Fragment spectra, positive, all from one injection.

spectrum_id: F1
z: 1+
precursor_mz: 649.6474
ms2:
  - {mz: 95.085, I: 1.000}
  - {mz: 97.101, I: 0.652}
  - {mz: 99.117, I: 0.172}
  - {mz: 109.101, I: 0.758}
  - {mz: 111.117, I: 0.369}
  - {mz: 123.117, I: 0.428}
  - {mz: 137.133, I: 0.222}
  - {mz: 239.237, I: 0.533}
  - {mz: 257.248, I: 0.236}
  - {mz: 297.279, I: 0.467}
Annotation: Ion formula probably C43H85O3+. Another ion of the same compound would help confirm this. Estimated probability 0.67. Eluted at 69.5 min.
Peaks:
297.279 C19H37O2+
257.248 C16H33O2+
239.237 C16H31O+
137.133 C10H17+
123.117 C9H15+
111.117 C8H15+
109.101 C8H13+
99.117 C7H15+
97.101 C7H13+
95.085 C7H11+

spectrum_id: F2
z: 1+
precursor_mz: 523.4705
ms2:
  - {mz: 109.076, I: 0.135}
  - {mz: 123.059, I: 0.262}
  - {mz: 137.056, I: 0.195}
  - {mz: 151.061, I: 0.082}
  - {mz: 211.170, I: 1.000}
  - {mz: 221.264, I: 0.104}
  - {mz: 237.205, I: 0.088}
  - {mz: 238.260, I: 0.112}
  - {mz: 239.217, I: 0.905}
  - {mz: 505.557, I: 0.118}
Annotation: Ion formula C33H63O4+; adduct and structure open. A better scan would help confirm this. Eluted at 69.6 min.

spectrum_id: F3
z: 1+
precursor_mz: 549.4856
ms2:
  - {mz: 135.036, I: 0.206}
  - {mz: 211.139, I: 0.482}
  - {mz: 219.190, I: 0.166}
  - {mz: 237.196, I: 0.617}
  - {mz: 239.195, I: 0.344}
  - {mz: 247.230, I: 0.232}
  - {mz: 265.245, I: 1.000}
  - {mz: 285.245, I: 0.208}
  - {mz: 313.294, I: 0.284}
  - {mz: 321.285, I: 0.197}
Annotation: Ion formula probably C35H65O4+. A better scan would help confirm this. Eluted at 69.7 min.

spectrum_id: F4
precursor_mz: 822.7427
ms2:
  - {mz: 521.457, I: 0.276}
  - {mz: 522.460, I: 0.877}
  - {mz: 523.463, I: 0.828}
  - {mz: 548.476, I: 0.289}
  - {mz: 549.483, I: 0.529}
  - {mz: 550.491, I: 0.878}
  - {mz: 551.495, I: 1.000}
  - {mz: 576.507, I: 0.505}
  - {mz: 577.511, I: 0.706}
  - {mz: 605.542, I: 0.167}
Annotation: Ion formula probably C51H98NO6+. The selected precursor is its M+2 isotope peak. Eluted at 69.7 min.

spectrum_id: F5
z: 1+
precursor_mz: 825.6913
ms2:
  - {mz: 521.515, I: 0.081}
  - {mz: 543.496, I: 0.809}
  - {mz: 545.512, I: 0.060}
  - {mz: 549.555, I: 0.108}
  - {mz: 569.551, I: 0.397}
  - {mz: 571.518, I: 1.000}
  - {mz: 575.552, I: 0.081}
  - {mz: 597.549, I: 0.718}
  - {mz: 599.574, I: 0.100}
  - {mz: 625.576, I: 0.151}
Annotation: Ion formula C51H94NaO6+; adduct and structure open. A better scan would help confirm this. Eluted at 69.7 min.

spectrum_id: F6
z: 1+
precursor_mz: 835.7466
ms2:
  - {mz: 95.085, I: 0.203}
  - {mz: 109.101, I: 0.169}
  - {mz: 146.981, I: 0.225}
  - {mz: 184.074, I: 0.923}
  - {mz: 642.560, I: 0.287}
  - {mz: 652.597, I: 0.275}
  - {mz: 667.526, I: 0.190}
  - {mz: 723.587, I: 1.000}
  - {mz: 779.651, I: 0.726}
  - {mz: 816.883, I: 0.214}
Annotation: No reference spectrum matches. Formula: undetermined. Small ions: 109.101 C8H13+, 95.085 C7H11+. Eluted at 69.8 min.

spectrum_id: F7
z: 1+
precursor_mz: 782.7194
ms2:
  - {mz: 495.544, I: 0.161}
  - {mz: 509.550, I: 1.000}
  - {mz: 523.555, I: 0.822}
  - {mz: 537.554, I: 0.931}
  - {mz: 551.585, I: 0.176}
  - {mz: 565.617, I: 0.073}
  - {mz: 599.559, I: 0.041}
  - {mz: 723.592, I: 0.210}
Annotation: Ion formula probably C48H96NO6+. Eluted at 70.0 min.

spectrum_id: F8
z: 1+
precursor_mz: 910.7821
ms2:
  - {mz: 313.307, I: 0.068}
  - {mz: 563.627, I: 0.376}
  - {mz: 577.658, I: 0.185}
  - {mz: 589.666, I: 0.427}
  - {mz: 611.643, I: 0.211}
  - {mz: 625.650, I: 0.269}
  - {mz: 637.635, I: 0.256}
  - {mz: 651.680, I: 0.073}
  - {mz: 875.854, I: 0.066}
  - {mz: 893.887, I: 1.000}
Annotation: Ion formula probably C58H104NO6+. Eluted at 70.2 min.

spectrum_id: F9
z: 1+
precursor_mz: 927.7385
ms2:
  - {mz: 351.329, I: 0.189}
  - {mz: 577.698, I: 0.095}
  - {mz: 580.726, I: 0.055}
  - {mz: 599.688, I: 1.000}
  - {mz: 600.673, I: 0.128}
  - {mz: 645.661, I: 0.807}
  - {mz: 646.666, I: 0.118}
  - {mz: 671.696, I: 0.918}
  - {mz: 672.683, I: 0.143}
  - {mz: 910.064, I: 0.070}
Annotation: Ion formula C59H100NaO6+; adduct and structure open. A better scan would help confirm this. Eluted at 70.2 min.

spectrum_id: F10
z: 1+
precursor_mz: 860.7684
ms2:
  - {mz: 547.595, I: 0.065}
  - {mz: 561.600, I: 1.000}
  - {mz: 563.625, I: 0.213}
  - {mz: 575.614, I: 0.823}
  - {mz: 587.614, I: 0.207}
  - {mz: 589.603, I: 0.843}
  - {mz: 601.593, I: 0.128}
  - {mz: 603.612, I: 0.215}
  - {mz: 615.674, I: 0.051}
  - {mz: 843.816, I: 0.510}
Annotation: C54H102NO6+; most likely C54H98O6 as [M+NH4]+. No structure assigned. A better scan would help confirm this. Estimated probability 0.76. Eluted at 70.3 min.
Peaks:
601.593 C41H77O2+
587.614 C41H79O+
575.614 C40H79O+
561.600 C39H77O+

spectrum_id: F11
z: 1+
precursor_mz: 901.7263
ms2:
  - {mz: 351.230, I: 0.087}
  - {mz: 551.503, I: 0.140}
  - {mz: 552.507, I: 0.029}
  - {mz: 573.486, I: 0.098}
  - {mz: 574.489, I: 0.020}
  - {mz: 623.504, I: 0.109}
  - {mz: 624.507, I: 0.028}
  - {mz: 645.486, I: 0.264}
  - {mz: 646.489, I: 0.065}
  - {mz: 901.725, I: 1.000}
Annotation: Ion formula probably C57H98NaO6+. Eluted at 70.3 min.
Peaks:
901.725 C57H98NaO6+ precursor
645.486 C41H66NaO4+
351.230 C22H32NaO2+

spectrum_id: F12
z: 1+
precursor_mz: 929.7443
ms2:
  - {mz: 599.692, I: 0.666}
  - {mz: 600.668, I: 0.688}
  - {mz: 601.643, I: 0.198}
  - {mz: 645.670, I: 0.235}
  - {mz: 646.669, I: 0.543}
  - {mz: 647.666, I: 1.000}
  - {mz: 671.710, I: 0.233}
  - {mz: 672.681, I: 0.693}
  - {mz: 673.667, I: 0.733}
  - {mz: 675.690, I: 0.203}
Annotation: Ion formula probably C59H100NaO6+. The selected precursor is its M+2 isotope peak. Eluted at 70.4 min.

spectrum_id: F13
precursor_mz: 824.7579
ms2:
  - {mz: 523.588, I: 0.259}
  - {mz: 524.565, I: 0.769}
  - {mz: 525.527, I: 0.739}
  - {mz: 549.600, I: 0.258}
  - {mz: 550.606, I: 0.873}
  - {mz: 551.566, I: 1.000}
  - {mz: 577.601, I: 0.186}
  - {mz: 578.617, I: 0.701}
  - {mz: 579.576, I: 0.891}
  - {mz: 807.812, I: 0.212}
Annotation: Ion formula probably C51H100NO6+. The selected precursor is its M+2 isotope peak. Eluted at 70.4 min.

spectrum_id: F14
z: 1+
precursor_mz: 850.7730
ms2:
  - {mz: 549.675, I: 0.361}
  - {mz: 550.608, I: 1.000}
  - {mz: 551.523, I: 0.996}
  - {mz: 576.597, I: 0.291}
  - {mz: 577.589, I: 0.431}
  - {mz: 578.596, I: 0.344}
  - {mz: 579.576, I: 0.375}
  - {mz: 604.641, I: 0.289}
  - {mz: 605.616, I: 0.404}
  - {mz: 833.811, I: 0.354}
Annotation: Ion formula probably C53H102NO6+. The selected precursor is its M+2 isotope peak. Eluted at 70.5 min.

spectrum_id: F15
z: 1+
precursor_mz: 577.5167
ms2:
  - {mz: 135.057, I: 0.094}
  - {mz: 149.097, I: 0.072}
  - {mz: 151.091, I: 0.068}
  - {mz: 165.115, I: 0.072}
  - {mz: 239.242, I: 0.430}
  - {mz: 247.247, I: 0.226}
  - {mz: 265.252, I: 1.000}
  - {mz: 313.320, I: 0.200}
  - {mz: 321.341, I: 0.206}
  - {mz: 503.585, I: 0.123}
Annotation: Ion formula probably C37H69O4+. Eluted at 70.5 min.

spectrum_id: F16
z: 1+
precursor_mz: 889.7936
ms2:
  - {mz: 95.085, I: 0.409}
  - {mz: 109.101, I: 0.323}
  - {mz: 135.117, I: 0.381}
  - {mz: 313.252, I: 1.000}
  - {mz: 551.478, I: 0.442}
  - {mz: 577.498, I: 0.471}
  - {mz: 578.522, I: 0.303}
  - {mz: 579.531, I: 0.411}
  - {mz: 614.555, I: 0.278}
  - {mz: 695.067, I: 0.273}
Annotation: Ion formula probably C55H105N2O6+. Another ion of the same compound would help confirm this. Estimated probability 0.53. Eluted at 70.5 min.
Peaks:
551.478 C33H63N2O4+
313.252 C22H33O+
135.117 C10H15+
109.101 C8H13+
95.085 C7H11+

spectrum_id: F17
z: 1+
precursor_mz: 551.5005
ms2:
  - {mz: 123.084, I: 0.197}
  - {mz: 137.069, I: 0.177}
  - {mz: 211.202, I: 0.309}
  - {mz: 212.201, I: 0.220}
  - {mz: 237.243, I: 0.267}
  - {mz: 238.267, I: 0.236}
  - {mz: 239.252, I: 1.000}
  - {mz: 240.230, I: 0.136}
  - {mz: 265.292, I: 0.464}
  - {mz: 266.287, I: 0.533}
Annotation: Ion formula probably C35H67O4+. A better scan would help confirm this. Eluted at 70.5 min.

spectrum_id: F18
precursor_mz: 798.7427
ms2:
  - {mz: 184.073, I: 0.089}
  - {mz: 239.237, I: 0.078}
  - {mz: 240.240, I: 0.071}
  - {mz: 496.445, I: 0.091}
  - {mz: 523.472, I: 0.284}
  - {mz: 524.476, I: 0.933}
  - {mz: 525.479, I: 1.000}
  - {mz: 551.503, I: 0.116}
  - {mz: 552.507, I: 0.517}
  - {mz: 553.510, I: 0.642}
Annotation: Ion formula probably C49H98NO6+. The selected precursor is its M+2 isotope peak. Eluted at 70.5 min.

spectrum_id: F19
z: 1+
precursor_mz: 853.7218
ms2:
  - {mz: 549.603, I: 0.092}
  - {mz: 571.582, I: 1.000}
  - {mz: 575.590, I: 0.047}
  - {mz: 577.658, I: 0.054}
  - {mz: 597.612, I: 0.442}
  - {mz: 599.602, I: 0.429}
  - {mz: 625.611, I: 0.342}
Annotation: C53H98NaO6+; most likely C53H98O6 as [M+Na]+. No structure assigned. Likely class: Glycerolipids. A better scan would help confirm this. Estimated probability 0.89. Eluted at 70.5 min.
Peaks:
625.611 C40H81O4+

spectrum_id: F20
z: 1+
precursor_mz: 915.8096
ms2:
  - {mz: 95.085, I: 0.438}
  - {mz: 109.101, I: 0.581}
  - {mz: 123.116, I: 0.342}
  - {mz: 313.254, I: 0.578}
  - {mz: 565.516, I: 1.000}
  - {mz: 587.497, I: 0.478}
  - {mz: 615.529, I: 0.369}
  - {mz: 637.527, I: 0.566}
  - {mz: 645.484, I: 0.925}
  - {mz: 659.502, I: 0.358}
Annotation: Ion formula probably C57H107N2O6+. Another ion of the same compound would help confirm this. Eluted at 70.6 min.

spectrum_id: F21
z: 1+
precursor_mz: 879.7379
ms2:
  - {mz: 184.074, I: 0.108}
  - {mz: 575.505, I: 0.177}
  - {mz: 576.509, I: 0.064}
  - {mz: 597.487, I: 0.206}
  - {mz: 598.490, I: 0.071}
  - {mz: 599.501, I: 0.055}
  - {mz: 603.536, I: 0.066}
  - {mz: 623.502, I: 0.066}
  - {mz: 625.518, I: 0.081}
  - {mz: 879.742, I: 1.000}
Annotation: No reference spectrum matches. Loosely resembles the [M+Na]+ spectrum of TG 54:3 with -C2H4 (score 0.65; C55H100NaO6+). Formula: undetermined. Eluted at 70.7 min.

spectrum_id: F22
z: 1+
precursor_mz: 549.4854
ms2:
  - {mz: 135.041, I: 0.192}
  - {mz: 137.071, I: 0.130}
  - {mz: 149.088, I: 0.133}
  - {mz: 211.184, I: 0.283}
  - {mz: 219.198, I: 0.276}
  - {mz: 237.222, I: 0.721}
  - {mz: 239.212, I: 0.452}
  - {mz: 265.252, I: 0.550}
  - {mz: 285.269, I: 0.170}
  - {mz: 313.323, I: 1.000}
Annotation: Ion formula C35H65O4+; adduct and structure open. A better scan would help confirm this. Eluted at 70.7 min.

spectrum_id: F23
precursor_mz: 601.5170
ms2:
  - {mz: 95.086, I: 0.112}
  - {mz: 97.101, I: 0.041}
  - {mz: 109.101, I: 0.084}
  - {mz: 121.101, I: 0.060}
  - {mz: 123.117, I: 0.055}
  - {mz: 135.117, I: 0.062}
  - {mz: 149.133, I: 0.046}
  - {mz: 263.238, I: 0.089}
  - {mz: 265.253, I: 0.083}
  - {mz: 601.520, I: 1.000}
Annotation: Ion formula probably C39H69O4+. Estimated probability 0.85. Eluted at 70.7 min.
Peaks:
601.520 C39H69O4+ precursor
265.253 C18H33O+
263.238 C18H31O+
149.133 C11H17+
135.117 C10H15+
123.117 C9H15+
121.101 C9H13+
109.101 C8H13+
97.101 C7H13+
95.086 C7H11+

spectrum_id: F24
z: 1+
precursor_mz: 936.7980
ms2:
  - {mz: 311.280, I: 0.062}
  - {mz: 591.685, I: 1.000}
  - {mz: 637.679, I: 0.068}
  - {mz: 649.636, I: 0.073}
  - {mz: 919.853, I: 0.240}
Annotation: Ion formula probably C60H106NO6+. Eluted at 70.8 min.

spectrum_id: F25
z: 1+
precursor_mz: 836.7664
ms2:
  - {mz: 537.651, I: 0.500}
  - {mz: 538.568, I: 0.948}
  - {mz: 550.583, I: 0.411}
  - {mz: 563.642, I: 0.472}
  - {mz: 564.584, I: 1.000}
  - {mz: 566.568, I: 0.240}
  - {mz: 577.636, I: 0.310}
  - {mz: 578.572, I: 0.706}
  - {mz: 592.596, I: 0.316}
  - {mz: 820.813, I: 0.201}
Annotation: Ion formula probably C52H102NO6+. Eluted at 70.8 min.

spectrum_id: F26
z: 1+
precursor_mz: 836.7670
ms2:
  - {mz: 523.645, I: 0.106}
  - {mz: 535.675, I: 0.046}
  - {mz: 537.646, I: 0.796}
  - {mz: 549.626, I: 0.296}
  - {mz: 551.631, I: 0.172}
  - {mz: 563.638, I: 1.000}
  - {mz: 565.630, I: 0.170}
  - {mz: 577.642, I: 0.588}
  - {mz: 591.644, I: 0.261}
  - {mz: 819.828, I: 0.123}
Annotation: Ion formula C52H102NO6+; adduct and structure open. A better scan would help confirm this. Eluted at 70.8 min.

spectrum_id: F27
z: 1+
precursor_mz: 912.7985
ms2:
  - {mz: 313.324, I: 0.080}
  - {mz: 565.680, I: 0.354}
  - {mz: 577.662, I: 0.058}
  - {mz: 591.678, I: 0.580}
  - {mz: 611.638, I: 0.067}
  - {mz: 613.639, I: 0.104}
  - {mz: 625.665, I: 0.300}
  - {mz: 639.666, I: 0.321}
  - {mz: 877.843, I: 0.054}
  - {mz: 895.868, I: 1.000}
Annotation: Ion formula probably C58H106NO6+. Eluted at 70.8 min.

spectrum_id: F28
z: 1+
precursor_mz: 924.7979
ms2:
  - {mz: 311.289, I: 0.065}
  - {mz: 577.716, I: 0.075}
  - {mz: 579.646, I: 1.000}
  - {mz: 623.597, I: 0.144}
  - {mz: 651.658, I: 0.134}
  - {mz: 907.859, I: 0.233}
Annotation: Ion formula probably C59H106NO6+. Eluted at 71.0 min.
Peaks:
623.597 C40H79O4+
579.646 C40H83O+

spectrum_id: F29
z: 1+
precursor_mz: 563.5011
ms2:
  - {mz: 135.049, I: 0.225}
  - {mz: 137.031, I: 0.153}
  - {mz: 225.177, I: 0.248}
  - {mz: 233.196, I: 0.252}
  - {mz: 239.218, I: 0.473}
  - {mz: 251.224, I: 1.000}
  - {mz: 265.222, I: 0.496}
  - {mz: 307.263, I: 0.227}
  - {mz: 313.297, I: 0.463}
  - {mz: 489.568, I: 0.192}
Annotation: Ion formula C36H67O4+; adduct and structure open. A better scan would help confirm this. Eluted at 71.0 min.

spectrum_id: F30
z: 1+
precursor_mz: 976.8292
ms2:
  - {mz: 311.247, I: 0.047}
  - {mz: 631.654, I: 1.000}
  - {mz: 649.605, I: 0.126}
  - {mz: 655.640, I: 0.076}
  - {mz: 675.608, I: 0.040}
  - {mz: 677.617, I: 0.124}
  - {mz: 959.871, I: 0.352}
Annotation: Ion formula C63H110NO6+; adduct and structure open. A better scan would help confirm this. Eluted at 71.1 min.

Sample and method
Organism: Homo sapiens
Mass spectrometer: LTQ Orbitrap Velos
Sample metadata: time: 7 hours; material: Calu-3 2B4 cells; treatment: MERS-CoV delta16 mutant infection; method: lipidomics, positive mode
Dataset: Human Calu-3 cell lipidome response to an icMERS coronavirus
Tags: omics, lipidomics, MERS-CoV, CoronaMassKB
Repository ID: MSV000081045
